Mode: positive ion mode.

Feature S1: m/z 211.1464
major, over 25%: m/z 98.0594 [C5H8NO+ (C6H11NO lost)],138.1270 [C9H16N+ (C2H3NO2 lost)],153.0653 [C7H9N2O2+ (C4H10 lost)],154.0739
minor, up to 25%: m/z 99.0914 [C5H11N2+ (C6H8O2 lost)],112.0267,113.0684,114.0928 [C6H12NO+ (C5H7NO lost)],120.0835,126.0780,126.1296,137.0716 [C7H9N2O+ (C4H10O lost)],138.0557 [C7H8NO2+ (C4H11N lost)],139.1278,155.0820 [C7H11N2O2+ (C4H8 lost)],155.1548 [C9H19N2+ (C2O2 lost)],167.1569,209.1257
Result: [M+H]+ of C11H18N2O2; a weak lead is Cyclo(proline-leucine), CC(C)CC1NC(=O)C2CCCN2C1=O or something close to it. Likely class: Carboxylic acids and derivatives. RT 18.6 min.
Ranked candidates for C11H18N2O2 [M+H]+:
  Cyclo(proline-leucine), CC(C)CC1NC(=O)C2CCCN2C1=O (69%)
  something else (31%)

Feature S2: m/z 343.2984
major, over 25%: m/z 240.2323 [C15H30NO+ (C4H9NO2 lost)]
minor, up to 25%: m/z 95.0840,96.0754,97.1033,100.1084,105.0337,109.0990,117.0822,150.9553,165.1645,181.9333,183.1765,184.1752,241.2352,242.2361,243.0258
Result: The ion is C19H39N2O3+. This scan alone may not settle the call. RT 25.3 min.

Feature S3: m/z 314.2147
major, over 25%: m/z 185.0797,198.0914 [C13H12NO+ (C7H16O lost)],314.2114 [C20H28NO2+ precursor]
minor, up to 25%: m/z 104.0536,120.0417,146.0595 [C9H8NO+ (C11H20O lost)],158.0622,159.0673,160.0753 [C10H10NO+ (C10H18O lost)],162.0519,171.0674,172.0742 [C11H10NO+ (C9H18O lost)],174.0564 [C10H8NO2+ (C10H20 lost)],184.0769 [C12H10NO+ (C8H18O lost)],186.0558 [C11H8NO2+ (C9H20 lost)],226.1213 [C15H16NO+ (C5H12O lost)],254.1563 [C17H20NO+ (C3H8O lost)],268.1660
Result: Ion C20H28NO2+, likely [M+H]+ of C20H27NO2; structure open. This scan alone may not settle the call. RT 32.0 min.
Ranked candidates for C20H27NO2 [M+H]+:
  CCCCCCCCCC=Cc1cc(=O)c2ccccc2n1O (in silico) (13%)
  something else (87%)

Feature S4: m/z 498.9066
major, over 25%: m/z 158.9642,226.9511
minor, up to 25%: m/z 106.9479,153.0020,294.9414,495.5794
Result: Reads as inorganic or metal-containing ion. RT 36.6 min.

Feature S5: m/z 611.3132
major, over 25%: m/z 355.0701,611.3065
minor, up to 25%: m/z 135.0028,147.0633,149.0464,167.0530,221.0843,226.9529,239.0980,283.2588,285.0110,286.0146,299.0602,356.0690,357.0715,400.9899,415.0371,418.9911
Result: Reads as siloxane background ion. RT 38.9 min.

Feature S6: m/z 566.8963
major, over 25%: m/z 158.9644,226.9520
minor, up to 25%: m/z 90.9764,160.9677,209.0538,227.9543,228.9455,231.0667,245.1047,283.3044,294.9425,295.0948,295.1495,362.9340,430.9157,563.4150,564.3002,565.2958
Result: Reads as inorganic or metal-containing ion. RT 42.7 min.

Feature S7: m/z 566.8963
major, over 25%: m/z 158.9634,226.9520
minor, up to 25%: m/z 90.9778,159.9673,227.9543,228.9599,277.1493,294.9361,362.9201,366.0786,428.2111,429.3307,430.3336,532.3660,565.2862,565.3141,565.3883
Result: Reads as inorganic or metal-containing ion. RT 48.9 min.

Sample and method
Source: Pseudomonas aeruginosa
Mass spectrometer: maXis
Preparation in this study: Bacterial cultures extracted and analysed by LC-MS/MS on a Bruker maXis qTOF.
Sample: treatment: phenazine-1-carboxylic acid; strain: PAO1 phzF2 transposon mutant; genotype: phzF2 transposon insertion mutant
Data set: Paeruginosa PAO1 - PhzF2 metabolomics
